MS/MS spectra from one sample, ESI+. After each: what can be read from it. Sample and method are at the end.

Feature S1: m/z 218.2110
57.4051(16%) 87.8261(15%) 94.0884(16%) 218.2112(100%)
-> Composition C12H28NO2+; not identified further. This scan alone may not settle the call. tR 1.0 min. Energy setting: 50.

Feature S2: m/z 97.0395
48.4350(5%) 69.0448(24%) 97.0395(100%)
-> Ion C4H5N2O+, likely [M+H]+ of C4H4N2O; structure open. This scan alone may not settle the call. The spectrum may be mixed. tR 1.1 min. Energy setting: 50.
Candidates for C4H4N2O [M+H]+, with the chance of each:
- 1H-imidazole-5-carbaldehyde, O=Cc1cnc[nH]1 0.12
- none of these 0.88
Assigned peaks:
- m/z 97.0395 C4H5N2O+ precursor
- m/z 69.0448 C3H5N2+

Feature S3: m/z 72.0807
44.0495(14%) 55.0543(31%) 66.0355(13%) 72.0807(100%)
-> Ion C4H10N+, likely [M+H]+ of C4H9N; structure open. tR 1.1 min. Energy setting: 50.
Candidates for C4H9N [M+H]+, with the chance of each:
- Pyrrolidine, C1CCNC1 0.18
- none of these 0.82
Assigned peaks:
- m/z 72.0807 C4H10N+ precursor
- m/z 55.0543 C4H7+
- m/z 44.0495 C2H6N+

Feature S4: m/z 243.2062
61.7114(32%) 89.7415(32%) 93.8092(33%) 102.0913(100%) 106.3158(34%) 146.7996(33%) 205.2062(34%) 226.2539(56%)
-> Composition C13H27N2O2+; not identified further. Another ion of the same compound would help confirm this. Some main peaks are unassigned, so the spectrum may be mixed. The spectrum may be mixed. tR 1.0 min. Energy setting: 50.

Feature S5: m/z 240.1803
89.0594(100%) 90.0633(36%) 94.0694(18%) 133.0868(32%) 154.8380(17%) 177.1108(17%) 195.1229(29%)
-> Ion formula probably C10H26NO5+. This scan alone may not settle the call. tR 1.1 min. Energy setting: 50.
Assigned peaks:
- m/z 195.1229 C8H19O5+
- m/z 89.0594 C4H9O2+

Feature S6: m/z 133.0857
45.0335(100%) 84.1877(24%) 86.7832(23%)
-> Composition C6H13O3+; not identified further. This scan alone may not settle the call. tR 1.1 min. Energy setting: 50.
Assigned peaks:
- m/z 45.0335 C2H5O+

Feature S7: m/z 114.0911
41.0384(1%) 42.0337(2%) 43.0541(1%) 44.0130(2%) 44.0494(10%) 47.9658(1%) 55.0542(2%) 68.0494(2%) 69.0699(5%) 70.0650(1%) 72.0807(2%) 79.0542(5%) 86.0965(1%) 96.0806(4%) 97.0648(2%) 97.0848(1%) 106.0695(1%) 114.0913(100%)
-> [M+H]+ of C6H11NO, probably Caprolactam, OC1=NCCCCC1. Likely class: Lactams. tR 1.1 min. Energy setting: 50.
Candidates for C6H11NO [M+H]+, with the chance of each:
- Caprolactam, OC1=NCCCCC1 0.79
- Cyclohexanone oxime, ON=C1CCCCC1 0.09
- none of these 0.12
Assigned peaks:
- m/z 114.0913 C6H12NO+ precursor
- m/z 97.0648 C6H9O+
- m/z 96.0806 C6H10N+
- m/z 86.0965 C5H12N+
- m/z 79.0542 C6H7+
- m/z 72.0807 C4H10N+
- m/z 70.0650 C4H8N+
- m/z 69.0699 C5H9+
- m/z 68.0494 C4H6N+
- m/z 55.0542 C4H7+
- m/z 44.0494 C2H6N+
- m/z 44.0130 CH2NO+
- m/z 43.0541 C3H7+
- m/z 42.0337 C2H4N+
- m/z 41.0384 C3H5+

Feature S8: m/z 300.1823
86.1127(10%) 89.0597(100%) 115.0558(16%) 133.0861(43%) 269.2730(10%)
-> Ion formula probably C12H28NO7+. What was isolated is the M+2 isotope of that ion. The spectrum may be mixed. tR 1.1 min. Energy setting: 50.

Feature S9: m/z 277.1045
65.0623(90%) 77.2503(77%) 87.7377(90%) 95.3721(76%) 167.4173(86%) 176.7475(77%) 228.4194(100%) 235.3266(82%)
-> Ion formula probably C10H22KO6+. Another ion of the same compound would help confirm this. Some main peaks are unassigned, so the spectrum may be mixed. tR 1.1 min. Energy setting: 50.

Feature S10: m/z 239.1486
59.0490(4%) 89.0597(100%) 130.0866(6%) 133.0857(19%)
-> [M+H]+ of C10H22O6; best candidate, uncertain: pentaethylene glycol, OCCOCCOCCOCCOCCO. Likely class: Organooxygen compounds. tR 1.1 min. Energy setting: 50.
Candidates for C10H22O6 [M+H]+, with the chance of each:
- pentaethylene glycol, OCCOCCOCCOCCOCCO 0.63
- none of these 0.37
Assigned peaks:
- m/z 133.0857 C6H13O3+
- m/z 89.0597 C4H9O2+

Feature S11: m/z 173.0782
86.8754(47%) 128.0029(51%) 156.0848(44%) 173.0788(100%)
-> Composition C6H14NaO4+; not identified further. Another ion of the same compound would help confirm this. Some main peaks are unassigned, so the spectrum may be mixed. tR 1.1 min. Energy setting: 50.

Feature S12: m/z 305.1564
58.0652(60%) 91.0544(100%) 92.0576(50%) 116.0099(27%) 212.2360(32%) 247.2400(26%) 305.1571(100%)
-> Composition C12H26NaO7+; not identified further. Another ion of the same compound would help confirm this. tR 1.0 min. Energy setting: 50.

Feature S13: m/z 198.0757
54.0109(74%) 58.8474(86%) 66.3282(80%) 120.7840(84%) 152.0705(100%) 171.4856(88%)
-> Composition C9H12NO4+; not identified further. This scan alone may not settle the call. Some main peaks are unassigned, so the spectrum may be mixed. tR 1.0 min. Energy setting: 50.

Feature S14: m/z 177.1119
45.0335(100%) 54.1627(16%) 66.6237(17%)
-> Ion C8H17O4+, likely [M+H]+ of C8H16O4; structure open. This scan alone may not settle the call. tR 1.1 min. Energy setting: 50.
Candidates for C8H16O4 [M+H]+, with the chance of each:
- 12-Crown-4, C1COCCOCCOCCO1 0.39
- Metaldehyde, CC1OC(C)OC(C)OC(C)O1 0.26
- 2,7-dimethyl-1,3,6,8-tetraoxecane, CC1OCCOC(C)OCCO1 0.05
- 2-methyl-1,3,6,9-tetraoxacycloundecane, CC1OCCOCCOCCO1 0.03
- none of these 0.27
Assigned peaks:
- m/z 45.0335 C2H5O+

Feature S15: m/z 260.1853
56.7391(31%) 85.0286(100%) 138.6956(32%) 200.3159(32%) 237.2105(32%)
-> Ion formula probably C13H26NO4+. This scan alone may not settle the call. Some main peaks are unassigned, so the spectrum may be mixed. tR 1.1 min. Energy setting: 50.

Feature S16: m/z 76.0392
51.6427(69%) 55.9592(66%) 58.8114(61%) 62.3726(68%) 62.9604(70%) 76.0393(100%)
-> Ion formula probably C2H6NO2+. This scan alone may not settle the call. Some main peaks are unassigned, so the spectrum may be mixed. tR 1.1 min. Energy setting: 50.

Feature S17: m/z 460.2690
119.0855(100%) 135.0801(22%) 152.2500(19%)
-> Composition C26H38NO6+; not identified further. This scan alone may not settle the call. tR 1.1 min. Energy setting: 50.
Assigned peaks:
- m/z 135.0801 C9H11O+
- m/z 119.0855 C9H11+

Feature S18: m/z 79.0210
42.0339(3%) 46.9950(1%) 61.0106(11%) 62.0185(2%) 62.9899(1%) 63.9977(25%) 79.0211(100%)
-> [M+H]+ of C2H6OS, probably Dimethyl sulfoxide, C[S+](C)[O-]. tR 1.1 min. Energy setting: 50.
Candidates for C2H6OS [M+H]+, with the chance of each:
- Dimethyl sulfoxide, C[S+](C)[O-] 0.78
- none of these 0.22
Assigned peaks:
- m/z 79.0211 C2H7OS+ precursor
- m/z 62.9899 CH3OS+
- m/z 61.0106 C2H5S+

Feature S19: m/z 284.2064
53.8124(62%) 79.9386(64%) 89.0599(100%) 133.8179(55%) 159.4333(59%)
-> Ion formula probably C12H30NO6+. This scan alone may not settle the call. Some main peaks are unassigned, so the spectrum may be mixed. tR 1.1 min. Energy setting: 50.

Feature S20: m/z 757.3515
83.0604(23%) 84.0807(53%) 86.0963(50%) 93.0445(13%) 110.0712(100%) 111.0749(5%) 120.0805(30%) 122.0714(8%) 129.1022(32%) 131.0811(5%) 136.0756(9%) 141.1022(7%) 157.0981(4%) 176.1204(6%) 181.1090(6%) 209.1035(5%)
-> Low-mass fragments fit 141.1022 C7H13N2O+, 136.0756 C8H10NO+, 129.1022 C6H13N2O+, 122.0714 C6H8N3+, 120.0805 C8H10N+, 110.0712 C5H8N3+, 93.0445 C5H5N2+, 86.0963 C5H12N+, 84.0807 C5H10N+, 83.0604 C4H7N2+. Often a marker: 120.0805 (phenylalanine immonium), 110.0712 (histidine immonium), 86.0963 (leucine or isoleucine immonium); isomers are possible. The spectrum may be mixed. tR 1.0 min. Energy setting: 50.

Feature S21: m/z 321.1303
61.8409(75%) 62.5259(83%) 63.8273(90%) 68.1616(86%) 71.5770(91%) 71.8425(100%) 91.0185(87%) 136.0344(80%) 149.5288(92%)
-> Composition C12H26KO7+; not identified further. Another ion of the same compound would help confirm this. Some main peaks are unassigned, so the spectrum may be mixed. tR 1.0 min. Energy setting: 50.

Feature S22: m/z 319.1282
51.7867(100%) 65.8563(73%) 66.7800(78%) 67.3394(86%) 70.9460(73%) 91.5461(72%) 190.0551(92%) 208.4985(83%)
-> Composition C16H19N2O5+; not identified further. This scan alone may not settle the call. Some main peaks are unassigned, so the spectrum may be mixed. tR 1.0 min. Energy setting: 50.

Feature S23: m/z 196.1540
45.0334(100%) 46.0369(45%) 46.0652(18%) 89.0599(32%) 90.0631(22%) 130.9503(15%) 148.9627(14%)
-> [M+NH4]+ of C8H18O4; best candidate, uncertain: 2-[2-(2-Ethoxyethoxy)ethoxy]ethanol, CCOCCOCCOCCO. The spectrum may be mixed. tR 1.1 min. Energy setting: 50.
Candidates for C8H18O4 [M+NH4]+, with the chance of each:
- 2-[2-(2-Ethoxyethoxy)ethoxy]ethanol, CCOCCOCCOCCO 0.54
- none of these 0.46
Assigned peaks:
- m/z 89.0599 C4H9O2+
- m/z 45.0334 C2H5O+

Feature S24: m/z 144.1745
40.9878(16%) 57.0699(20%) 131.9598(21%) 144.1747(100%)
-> Composition C9H22N+; not identified further. The spectrum may be mixed. tR 1.1 min. Energy setting: 50.

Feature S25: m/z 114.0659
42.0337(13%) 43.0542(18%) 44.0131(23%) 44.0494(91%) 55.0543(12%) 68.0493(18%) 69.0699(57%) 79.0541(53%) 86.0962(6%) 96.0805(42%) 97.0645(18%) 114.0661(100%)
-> Ion C4H8N3O+, likely [M+H]+ of C4H7N3O; structure open. The spectrum may be mixed. tR 1.0 min. Energy setting: 50.

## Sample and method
Organism or sample type: Homo sapiens (uninfected)
Instrument: Thermo Orbitrap Exploris 240
Run details: material: red blood cells; time: 8 h; health: uninfected; dose: 41 µM; chromatography: HILIC; Atlantis Premier BEH Z-HILIC (100 x 2.1mm, 1.7um)
Title: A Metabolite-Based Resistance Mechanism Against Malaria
